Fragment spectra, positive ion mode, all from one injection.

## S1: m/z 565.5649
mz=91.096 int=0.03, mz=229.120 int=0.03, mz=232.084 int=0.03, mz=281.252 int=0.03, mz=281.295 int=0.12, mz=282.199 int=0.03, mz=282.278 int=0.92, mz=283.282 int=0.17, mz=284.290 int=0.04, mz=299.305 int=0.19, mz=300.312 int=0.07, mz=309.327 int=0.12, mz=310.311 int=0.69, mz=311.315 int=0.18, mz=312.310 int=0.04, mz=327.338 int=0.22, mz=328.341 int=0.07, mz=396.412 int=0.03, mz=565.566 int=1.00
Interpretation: Likely N-[2-(hexadecanoylamino)ethyl]octadecanamide, CCCCCCCCCCCCCCCCCC(=O)NCCNC(=O)CCCCCCCCCCCCCCC or a close isomer (C36H72N2O2, [M+H]+). tR 13.0 min.
Assigned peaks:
565.566: precursor
327.338: C20H43N2O+
310.311: C20H40NO+
309.327: C20H41N2+
299.305: C18H39N2O+
282.278: C18H36NO+
281.295: C18H37N2+
Ranked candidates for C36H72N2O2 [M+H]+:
71% N-[2-(hexadecanoylamino)ethyl]octadecanamide, CCCCCCCCCCCCCCCCCC(=O)NCCNC(=O)CCCCCCCCCCCCCCC
29% something else

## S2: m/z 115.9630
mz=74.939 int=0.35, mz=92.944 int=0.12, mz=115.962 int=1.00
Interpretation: Reads as inorganic or metal-containing ion. A better scan would help confirm this. tR 13.2 min.

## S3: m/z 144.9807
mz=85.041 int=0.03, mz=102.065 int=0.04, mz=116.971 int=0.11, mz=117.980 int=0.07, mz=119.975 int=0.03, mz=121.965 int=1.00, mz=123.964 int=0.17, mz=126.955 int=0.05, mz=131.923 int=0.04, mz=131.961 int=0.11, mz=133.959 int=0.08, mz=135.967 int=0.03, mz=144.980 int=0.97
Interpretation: Reads as inorganic or metal-containing ion. tR 13.4 min.

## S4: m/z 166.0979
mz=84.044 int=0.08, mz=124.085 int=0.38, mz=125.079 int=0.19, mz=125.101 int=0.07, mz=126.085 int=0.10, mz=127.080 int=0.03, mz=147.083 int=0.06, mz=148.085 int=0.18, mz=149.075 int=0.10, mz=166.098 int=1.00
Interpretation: Ion C8H12N3O+, likely [M+H]+ of C8H11N3O; structure open. A better scan would help confirm this. tR 13.2 min.
Assigned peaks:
166.098: precursor
148.085: C8H10N3+ (loss of H2O)
124.085: C6H10N3+ (loss of C2H2O)
84.044: C4H6NO+ (loss of C4H6N2)
Ranked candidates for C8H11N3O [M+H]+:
7% N-(2,5-dimethylpyrimidin-4-yl)acetamide, CC(=O)Nc1nc(C)ncc1C (in silico)
3% CC(=O)Nc1cnc(C)nc1C (in silico)
3% CC(=O)Nc1nc(C)cnc1C (in silico)
87% something else

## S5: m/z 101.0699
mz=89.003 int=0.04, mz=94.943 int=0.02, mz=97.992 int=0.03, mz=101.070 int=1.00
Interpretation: Ion formula probably C4H9N2O+. A better scan would help confirm this. tR 13.1 min.

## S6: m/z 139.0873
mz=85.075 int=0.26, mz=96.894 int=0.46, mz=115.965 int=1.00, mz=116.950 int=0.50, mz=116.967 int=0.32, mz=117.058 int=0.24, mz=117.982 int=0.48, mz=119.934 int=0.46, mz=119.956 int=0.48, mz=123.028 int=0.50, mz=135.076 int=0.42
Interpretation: Ion formula probably C7H11N2O+. A better scan would help confirm this. tR 12.9 min.

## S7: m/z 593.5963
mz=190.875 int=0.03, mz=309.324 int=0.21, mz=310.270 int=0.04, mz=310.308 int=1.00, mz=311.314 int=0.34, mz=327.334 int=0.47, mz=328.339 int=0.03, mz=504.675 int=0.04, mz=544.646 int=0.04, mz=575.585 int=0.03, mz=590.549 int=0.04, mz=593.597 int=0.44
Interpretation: Likely CCCCCCCCCCCCCCCCCC(=O)NCCNC(=O)CCCCCCCCCCCCCCCCC or a close isomer (C38H76N2O2, [M+H]+). tR 13.0 min.
Assigned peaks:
593.597: precursor
327.334: C20H43N2O+
310.308: C20H40NO+
309.324: C20H41N2+
Ranked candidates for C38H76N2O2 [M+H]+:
72% CCCCCCCCCCCCCCCCCC(=O)NCCNC(=O)CCCCCCCCCCCCCCCCC
28% something else

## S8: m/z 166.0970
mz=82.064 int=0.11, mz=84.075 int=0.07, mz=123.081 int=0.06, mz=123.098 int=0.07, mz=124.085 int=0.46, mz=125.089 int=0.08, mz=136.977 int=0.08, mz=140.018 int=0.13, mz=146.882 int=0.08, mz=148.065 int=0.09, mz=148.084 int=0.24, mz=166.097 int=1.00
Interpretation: Composition C8H12N3O+; not identified further. A better scan would help confirm this. tR 12.9 min.

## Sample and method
Sample origin: Citrus sinensis
Instrument: maXis 4G
Preparation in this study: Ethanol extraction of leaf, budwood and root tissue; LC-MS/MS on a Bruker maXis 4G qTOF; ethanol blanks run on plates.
Run details: disease rating: 3.5; extract: ethanol; strain: Parson Brown scion; setting: orchard grove; health: Sick; genotype: rootstock Sour Orange; material: Budwood
Title: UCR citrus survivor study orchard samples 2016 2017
